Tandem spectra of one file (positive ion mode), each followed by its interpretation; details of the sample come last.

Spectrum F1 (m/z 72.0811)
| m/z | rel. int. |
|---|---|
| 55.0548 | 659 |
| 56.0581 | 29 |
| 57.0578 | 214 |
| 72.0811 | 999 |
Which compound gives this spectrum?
Ion formula probably C4H10N+. Estimated probability 0.87. RT 0.4 min.
Peak assignments: 72.0811: precursor | 55.0548: C4H7+ loss of NH3

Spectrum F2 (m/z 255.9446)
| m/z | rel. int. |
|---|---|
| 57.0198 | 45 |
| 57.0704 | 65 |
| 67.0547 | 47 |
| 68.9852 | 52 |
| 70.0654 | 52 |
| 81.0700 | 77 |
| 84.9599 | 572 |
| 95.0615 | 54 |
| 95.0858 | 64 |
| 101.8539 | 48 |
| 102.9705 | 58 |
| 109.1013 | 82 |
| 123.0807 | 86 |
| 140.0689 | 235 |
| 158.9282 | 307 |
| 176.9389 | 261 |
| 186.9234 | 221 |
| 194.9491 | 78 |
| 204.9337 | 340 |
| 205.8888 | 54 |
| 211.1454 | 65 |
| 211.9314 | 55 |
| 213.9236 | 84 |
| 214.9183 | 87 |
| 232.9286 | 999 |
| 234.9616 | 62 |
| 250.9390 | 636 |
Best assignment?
Likely inorganic or metal-containing ion. Estimated probability 0.80. RT 0.4 min.

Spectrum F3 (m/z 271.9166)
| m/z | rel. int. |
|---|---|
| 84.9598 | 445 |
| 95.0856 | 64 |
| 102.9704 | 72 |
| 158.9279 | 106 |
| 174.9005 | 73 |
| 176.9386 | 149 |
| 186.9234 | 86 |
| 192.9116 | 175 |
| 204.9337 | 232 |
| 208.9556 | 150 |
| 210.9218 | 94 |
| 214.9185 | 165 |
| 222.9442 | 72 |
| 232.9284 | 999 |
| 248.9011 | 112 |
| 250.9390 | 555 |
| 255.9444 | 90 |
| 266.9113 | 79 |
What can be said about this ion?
Likely inorganic or metal-containing ion. Estimated probability 0.80. RT 0.3 min.

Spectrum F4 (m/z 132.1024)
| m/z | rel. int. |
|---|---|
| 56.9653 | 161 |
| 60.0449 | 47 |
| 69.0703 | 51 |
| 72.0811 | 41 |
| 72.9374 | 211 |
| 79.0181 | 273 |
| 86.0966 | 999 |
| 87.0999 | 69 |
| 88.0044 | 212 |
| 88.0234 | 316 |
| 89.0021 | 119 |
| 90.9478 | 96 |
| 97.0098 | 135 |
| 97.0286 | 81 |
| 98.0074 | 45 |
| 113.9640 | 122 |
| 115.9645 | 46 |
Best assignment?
Likely formula C6H13NO2 ([M+H]+, ion C6H14NO2+). Much of the strong signal is not assigned to this ion. RT 0.4 min.

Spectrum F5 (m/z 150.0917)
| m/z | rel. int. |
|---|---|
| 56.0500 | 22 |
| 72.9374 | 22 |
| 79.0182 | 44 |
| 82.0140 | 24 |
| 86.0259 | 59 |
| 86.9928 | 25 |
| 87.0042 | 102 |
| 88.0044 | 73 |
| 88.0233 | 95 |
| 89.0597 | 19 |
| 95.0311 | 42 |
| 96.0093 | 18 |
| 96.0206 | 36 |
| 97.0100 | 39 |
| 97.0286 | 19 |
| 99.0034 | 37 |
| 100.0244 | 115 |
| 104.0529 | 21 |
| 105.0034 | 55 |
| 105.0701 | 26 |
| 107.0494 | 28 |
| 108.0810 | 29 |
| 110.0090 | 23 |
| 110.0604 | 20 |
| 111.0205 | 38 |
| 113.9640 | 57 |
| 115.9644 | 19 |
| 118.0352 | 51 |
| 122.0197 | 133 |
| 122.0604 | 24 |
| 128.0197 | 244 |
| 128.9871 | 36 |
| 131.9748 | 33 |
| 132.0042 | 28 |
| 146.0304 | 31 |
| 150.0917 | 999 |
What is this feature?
Ion formula probably C9H12NO+. This spectrum alone may not be enough to confirm it. RT 0.4 min.

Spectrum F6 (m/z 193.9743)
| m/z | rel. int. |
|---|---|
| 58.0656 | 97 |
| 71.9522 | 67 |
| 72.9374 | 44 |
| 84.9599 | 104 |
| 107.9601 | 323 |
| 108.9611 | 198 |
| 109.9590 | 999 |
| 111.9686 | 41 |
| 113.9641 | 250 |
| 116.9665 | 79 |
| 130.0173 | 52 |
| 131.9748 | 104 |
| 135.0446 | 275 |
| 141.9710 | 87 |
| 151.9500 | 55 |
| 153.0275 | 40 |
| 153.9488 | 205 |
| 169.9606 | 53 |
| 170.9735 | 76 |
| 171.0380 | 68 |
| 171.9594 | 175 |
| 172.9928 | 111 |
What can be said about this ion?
Likely inorganic or metal-containing ion. Estimated probability 0.80. RT 0.3 min.

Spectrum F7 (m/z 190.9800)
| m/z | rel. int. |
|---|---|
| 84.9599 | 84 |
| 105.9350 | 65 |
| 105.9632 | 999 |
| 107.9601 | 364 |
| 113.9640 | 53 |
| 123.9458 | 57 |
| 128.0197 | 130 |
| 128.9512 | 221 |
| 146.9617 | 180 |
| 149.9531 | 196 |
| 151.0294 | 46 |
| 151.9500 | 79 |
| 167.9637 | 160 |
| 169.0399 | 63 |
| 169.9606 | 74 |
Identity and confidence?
Likely inorganic or metal-containing ion. Estimated probability 0.80. RT 0.3 min.

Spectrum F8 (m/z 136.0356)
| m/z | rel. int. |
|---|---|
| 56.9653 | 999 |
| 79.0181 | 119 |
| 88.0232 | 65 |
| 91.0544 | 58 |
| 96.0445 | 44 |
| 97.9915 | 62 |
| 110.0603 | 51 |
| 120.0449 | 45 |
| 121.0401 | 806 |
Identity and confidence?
Fragments with one fitting formula: 91.0544 C7H7+. RT 0.4 min.

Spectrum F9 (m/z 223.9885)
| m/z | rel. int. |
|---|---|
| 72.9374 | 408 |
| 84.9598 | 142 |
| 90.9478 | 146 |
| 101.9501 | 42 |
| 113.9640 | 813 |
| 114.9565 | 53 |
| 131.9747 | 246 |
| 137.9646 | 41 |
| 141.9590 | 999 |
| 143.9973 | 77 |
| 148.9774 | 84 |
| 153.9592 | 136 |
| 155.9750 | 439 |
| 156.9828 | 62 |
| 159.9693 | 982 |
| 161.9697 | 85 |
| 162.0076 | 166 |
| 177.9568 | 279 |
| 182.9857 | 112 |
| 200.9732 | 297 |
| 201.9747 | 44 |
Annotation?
Likely inorganic or metal-containing ion. Estimated probability 0.80. RT 0.4 min.

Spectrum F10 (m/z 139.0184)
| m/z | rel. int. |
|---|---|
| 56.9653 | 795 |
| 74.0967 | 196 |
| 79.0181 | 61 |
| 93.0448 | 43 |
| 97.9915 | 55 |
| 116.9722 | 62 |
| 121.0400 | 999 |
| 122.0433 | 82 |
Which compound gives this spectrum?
Likely calcium adduct ion: CaC4H7N2O+. Estimated probability 0.92. RT 0.3 min.

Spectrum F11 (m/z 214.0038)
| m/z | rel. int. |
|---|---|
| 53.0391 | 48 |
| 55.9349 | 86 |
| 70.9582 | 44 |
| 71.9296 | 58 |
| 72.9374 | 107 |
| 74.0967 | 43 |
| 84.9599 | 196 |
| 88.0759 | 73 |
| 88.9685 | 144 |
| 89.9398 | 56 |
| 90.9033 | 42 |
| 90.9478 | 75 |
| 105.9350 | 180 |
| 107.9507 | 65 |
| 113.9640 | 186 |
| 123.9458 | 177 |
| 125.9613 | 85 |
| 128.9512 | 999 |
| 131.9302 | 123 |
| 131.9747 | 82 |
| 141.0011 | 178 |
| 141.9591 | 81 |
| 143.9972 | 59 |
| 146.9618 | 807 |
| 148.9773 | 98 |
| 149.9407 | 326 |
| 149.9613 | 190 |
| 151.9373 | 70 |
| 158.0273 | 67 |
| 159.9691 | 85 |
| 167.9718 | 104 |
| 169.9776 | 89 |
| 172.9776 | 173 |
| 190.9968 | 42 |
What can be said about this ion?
Likely inorganic or metal-containing ion. Estimated probability 0.80. RT 0.3 min.

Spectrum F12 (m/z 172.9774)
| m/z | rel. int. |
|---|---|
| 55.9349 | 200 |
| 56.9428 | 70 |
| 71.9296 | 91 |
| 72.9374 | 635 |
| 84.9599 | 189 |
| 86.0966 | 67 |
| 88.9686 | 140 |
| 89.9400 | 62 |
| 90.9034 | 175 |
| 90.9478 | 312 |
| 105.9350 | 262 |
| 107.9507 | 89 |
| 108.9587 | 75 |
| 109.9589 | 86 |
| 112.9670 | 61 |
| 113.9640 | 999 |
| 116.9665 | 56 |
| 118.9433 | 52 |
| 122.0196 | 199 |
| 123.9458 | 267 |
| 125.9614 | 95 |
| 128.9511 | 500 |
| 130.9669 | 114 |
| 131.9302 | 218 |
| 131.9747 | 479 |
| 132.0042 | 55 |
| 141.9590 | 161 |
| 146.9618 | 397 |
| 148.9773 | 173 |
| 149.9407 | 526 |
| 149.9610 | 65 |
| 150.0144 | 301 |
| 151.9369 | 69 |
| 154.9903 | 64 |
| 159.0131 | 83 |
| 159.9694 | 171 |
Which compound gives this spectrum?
Likely inorganic or metal-containing ion. Estimated probability 0.80. RT 0.3 min.

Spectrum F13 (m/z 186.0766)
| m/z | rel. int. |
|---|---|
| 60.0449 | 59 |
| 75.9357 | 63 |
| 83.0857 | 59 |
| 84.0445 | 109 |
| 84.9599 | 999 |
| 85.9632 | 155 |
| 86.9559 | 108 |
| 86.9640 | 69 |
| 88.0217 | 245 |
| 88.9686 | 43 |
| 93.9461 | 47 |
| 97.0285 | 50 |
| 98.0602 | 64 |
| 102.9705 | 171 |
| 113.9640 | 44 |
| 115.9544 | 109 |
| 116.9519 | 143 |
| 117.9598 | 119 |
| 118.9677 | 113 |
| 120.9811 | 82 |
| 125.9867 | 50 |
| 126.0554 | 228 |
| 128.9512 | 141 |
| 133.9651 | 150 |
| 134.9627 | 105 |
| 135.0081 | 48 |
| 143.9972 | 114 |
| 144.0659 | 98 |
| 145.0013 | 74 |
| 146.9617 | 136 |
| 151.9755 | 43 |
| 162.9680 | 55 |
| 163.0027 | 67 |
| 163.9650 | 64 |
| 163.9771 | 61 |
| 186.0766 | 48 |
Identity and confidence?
Ion formula probably C8H12NO4+. This ion alone may not settle the call. Much of the strong signal is not assigned to this ion. RT 0.3 min.

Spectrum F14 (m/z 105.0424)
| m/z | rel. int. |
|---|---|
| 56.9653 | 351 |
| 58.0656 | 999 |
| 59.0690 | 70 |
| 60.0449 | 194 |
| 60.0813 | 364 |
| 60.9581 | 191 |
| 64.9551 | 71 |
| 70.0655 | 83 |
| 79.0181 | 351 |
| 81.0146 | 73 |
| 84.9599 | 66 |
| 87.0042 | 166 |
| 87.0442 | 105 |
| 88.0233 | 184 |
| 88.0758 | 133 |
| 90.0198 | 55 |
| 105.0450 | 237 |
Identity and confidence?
The ion is C4H6N2Na+. This ion alone may not settle the call. RT 0.4 min.

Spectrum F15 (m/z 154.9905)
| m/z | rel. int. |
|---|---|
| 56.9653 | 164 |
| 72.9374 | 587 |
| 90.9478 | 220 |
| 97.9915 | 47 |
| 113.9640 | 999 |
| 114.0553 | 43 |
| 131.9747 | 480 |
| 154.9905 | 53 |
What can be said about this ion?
Likely inorganic or metal-containing ion. Estimated probability 0.80. RT 0.4 min.

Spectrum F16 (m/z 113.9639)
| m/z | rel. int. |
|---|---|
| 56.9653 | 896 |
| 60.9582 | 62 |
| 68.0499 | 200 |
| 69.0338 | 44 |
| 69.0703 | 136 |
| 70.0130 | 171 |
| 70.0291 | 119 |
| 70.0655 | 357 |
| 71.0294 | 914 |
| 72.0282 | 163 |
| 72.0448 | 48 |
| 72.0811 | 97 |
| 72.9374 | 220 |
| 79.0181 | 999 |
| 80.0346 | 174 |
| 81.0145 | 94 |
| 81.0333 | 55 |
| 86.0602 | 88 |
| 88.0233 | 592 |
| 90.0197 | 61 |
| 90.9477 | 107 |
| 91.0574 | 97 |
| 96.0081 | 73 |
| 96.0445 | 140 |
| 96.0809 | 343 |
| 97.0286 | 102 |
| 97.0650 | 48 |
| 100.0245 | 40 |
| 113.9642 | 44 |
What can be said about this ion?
No annotation. RT 0.3 min.

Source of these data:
Organism: Mus musculus
MS platform: Q-Exactive
Material: feces
Dataset: assorted dataset
Keywords: hypoxia atherosclerosis sleep apnea
